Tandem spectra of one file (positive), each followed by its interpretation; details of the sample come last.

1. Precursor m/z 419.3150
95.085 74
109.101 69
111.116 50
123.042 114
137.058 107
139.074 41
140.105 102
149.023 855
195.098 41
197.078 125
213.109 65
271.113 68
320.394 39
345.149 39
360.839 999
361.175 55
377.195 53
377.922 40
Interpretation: Likely formula C26H42O4 ([M+H]+, ion C26H43O4+). tR 5199 s.

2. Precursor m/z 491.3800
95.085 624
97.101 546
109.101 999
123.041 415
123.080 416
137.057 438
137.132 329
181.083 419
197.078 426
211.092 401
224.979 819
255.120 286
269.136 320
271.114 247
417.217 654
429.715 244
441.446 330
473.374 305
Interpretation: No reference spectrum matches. No formula scored well. By mass alone: 137.132 C10H17+, 109.101 C8H13+, 97.101 C7H13+, 95.085 C7H11+. tR 5223 s.

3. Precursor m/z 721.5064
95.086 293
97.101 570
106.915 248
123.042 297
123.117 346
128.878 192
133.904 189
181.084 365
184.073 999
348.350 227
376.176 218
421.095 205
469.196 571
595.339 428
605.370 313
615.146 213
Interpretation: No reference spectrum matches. No formula scored well. By mass alone: 123.117 C9H15+, 97.101 C7H13+, 95.086 C7H11+. tR 5201 s.

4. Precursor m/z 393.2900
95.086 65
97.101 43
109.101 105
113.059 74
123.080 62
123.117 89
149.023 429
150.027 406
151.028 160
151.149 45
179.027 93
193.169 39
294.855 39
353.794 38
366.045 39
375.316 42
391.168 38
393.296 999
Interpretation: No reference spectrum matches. No formula scored well. By mass alone: 123.117 C9H15+, 109.101 C8H13+, 97.101 C7H13+, 95.086 C7H11+. tR 5225 s.

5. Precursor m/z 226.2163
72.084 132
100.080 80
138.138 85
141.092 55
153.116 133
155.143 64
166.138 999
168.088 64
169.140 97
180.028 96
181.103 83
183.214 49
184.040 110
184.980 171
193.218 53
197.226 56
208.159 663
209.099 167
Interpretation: Composition C14H28NO+; not identified further. A better scan would help confirm this. Much of the strong signal is not assigned to this ion. tR 5204 s.

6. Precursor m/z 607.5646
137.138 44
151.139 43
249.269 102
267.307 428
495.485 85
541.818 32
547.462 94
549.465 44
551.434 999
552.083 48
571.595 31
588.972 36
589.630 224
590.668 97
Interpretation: Composition C39H75O4+; not identified further. A better scan would help confirm this. tR 5211 s.

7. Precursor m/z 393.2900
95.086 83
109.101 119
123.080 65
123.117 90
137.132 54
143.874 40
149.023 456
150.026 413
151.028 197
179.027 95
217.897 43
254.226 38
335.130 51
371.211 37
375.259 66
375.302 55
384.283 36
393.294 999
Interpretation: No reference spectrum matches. No formula scored well. By mass alone: 137.132 C10H17+, 123.117 C9H15+, 109.101 C8H13+, 95.086 C7H11+. tR 5162 s.

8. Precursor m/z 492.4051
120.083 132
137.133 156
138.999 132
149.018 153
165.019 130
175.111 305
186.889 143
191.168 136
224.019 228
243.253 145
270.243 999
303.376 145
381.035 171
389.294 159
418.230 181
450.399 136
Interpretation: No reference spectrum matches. Candidate ion formulas, none certain: C30H54NO4+ 0.20. By mass alone: 137.133 C10H17+. tR 5160 s.

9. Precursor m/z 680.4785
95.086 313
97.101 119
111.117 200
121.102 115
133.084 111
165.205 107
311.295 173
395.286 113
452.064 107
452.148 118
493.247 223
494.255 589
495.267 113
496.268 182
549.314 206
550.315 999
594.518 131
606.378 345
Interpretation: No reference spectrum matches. No formula scored well. By mass alone: 121.102 C9H13+, 111.117 C8H15+, 97.101 C7H13+, 95.086 C7H11+. tR 5217 s.

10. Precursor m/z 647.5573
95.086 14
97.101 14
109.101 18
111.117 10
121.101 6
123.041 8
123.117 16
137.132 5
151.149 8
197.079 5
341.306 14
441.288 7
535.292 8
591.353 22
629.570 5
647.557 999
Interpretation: Composition C39H76NaO5+; not identified further. tR 5189 s.

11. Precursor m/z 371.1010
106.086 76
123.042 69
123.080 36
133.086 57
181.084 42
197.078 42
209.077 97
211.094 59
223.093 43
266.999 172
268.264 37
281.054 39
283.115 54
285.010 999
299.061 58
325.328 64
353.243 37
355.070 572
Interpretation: Reads as siloxane background ion. tR 5202 s.

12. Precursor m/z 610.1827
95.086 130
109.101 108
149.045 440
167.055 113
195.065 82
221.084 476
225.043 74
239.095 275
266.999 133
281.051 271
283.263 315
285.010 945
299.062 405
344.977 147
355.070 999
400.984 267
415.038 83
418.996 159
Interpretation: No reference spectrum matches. No formula scored well. By mass alone: 109.101 C8H13+, 95.086 C7H11+. tR 5156 s.

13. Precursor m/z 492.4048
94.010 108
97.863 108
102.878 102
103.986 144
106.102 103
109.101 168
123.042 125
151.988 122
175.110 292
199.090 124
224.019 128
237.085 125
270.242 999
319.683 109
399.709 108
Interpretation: Tentative composition C30H54NO4+. tR 5220 s.

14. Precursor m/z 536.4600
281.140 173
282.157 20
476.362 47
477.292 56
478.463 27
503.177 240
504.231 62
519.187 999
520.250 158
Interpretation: Reads as siloxane background ion. A better scan would help confirm this. tR 5227 s.

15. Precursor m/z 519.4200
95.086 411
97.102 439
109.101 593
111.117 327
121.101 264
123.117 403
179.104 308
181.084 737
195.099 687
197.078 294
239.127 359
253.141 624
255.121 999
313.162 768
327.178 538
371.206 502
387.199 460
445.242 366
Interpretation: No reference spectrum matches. No formula scored well. By mass alone: 123.117 C9H15+, 121.101 C9H13+, 111.117 C8H15+, 109.101 C8H13+, 97.102 C7H13+, 95.086 C7H11+. tR 5213 s.

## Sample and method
Sample origin: Mus musculus; MERS coronavirus
Acquired on: LTQ Orbitrap Velos
Dose: 5x10^4 pfu
Method: lipidomics LC-MS/MS positive mode, LTQ Orbitrap Velos, HSS T3
Strain: C57BL/6J-hDPP4
Time: day 7
Material: lung
Treatment: icMERS-CoV MA1 infection, 5x10^4 pfu
Project: Mouse lung lipidome response to an icMERS coronavirus MM001
